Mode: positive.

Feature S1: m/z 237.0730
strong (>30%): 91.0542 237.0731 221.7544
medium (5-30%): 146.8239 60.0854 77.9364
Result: Composition C10H14NaO5+; not identified further. Another ion of the same compound would help confirm this. It comes off at 4.3 min. Collision energy 60.

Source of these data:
Species: Quercus ilex
Instrument: Thermo Q Exactive Orbitrap
Study design: Holm oak seedlings from two populations were either kept well watered and uninoculated or exposed to combined stress (Phytophthora cinnamomi inoculation plus withheld water). Leaf metabolomes were compared on day 12 to find pathways tied to pathogen and drought response.
Treatment: combined stress (P. cinnamomi inoculation plus drought)
Time: day 12
Material: leaf
Method: positive mode
Sample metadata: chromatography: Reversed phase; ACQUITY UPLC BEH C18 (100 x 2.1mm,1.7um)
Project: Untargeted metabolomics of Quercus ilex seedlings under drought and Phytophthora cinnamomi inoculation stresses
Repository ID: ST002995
